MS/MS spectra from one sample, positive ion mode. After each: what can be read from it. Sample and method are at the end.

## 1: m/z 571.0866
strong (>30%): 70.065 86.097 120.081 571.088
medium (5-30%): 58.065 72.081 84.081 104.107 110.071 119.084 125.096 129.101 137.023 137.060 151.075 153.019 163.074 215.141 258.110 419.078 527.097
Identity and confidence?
Low-mass fragments fit 120.081 C8H10N+, 104.107 C5H14NO+, 86.097 C5H12N+, 84.081 C5H10N+, 72.081 C4H10N+, 70.065 C4H8N+, 58.065 C3H8N+. Commonly read as 120.081 (phenylalanine immonium), 86.097 (leucine or isoleucine immonium), 70.065 (proline immonium), though other structures fit. Eluted at 3.3 min.

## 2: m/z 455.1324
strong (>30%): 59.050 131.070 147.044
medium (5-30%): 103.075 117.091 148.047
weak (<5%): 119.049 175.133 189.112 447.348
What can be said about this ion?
Low-mass fragments fit 59.050 C3H7O+. Tentative formulas, best first: C16H27N2O11S+ (92% of fragment height). Eluted at 3.6 min.

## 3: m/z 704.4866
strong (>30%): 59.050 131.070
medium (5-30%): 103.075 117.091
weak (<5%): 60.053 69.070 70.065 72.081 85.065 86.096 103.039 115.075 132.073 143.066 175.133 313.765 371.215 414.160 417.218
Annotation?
Low-mass fragments fit 59.050 C3H7O+. Tentative formulas, best first: C44H66NO6+ (78% of fragment height). Eluted at 4.4 min.

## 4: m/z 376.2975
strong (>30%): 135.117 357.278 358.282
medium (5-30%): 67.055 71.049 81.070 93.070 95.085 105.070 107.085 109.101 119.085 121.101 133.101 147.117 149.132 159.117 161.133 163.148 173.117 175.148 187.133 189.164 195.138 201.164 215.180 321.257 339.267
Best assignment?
Low-mass fragments fit 163.148 C12H19+, 161.133 C12H17+, 159.117 C12H15+, 149.132 C11H17+, 147.117 C11H15+, 135.117 C10H15+, 133.101 C10H13+, 121.101 C9H13+, 119.085 C9H11+, 109.101 C8H13+, 107.085 C8H11+, 105.070 C8H9+, 95.085 C7H11+, 93.070 C7H9+, 81.070 C6H9+, 71.049 C4H7O+, 67.055 C5H7+. Eluted at 5.0 min.

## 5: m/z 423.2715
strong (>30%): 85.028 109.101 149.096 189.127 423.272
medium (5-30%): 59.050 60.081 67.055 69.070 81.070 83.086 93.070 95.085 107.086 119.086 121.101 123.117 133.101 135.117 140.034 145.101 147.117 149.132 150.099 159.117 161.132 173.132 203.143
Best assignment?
Low-mass fragments fit 173.132 C13H17+, 161.132 C12H17+, 159.117 C12H15+, 149.132 C11H17+, 147.117 C11H15+, 145.101 C11H13+, 140.034 C6H6NO3+, 135.117 C10H15+, 133.101 C10H13+, 123.117 C9H15+, 121.101 C9H13+, 119.086 C9H11+, 109.101 C8H13+, 107.086 C8H11+, 95.085 C7H11+, 93.070 C7H9+, 85.028 C4H5O2+, 83.086 C6H11+, 81.070 C6H9+, 69.070 C5H9+, 67.055 C5H7+, 60.081 C3H10N+, 59.050 C3H7O+. Commonly read as 85.028 (the acylcarnitine marker), though other structures fit. Tentative formulas, best first: C24H39O6+ (96% of fragment height). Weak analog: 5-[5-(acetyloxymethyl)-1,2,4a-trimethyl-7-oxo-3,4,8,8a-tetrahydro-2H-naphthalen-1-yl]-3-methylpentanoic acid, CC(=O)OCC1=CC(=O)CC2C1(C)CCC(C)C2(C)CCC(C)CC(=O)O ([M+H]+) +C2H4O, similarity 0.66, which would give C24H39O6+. Eluted at 5.1 min.

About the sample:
Species: Mus musculus
Instrument: Q Exactive
Strain: C57BL/6N
Method: C18 UHPLC, Q Exactive, positive mode
Material: feces
Data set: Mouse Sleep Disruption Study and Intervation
